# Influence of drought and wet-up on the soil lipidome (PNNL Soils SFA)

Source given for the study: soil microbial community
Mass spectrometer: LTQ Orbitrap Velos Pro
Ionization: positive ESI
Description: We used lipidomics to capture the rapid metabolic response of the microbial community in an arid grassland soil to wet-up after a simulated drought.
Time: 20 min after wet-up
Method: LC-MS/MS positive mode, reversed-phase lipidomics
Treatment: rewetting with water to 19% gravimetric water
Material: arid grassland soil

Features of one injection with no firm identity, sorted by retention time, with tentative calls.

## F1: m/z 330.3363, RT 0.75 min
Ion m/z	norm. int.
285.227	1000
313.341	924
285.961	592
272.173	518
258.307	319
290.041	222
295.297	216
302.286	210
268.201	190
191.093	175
Tentative composition C20H44NO2+. Much of the strong signal is not assigned to this ion.

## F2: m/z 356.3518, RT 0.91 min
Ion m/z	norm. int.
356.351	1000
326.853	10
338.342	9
Tentative composition C22H46NO2+. A better scan would help confirm this.

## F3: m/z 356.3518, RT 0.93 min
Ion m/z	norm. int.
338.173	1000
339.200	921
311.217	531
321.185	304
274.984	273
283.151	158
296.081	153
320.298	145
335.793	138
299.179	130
Tentative composition C22H46NO2+. Much of the strong signal is not assigned to this ion.

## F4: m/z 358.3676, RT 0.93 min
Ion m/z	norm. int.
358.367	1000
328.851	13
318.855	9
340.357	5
Tentative composition C22H48NO2+.

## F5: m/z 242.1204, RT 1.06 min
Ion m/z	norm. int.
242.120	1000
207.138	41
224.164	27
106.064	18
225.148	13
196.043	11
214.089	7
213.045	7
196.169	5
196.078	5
Tentative composition C12H20NO2S+. The call may need more than this one scan.

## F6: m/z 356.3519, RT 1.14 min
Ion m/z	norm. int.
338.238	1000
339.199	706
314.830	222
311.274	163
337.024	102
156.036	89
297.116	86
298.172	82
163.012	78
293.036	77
Tentative composition C22H46NO2+. Much of the strong signal is not assigned to this ion.

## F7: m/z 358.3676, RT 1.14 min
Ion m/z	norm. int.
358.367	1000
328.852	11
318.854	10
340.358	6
Tentative composition C22H48NO2+.

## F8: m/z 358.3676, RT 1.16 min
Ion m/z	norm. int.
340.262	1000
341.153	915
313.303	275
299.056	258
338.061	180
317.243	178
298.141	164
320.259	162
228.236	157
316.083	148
Tentative composition C22H48NO2+. Much of the strong signal is not assigned to this ion.
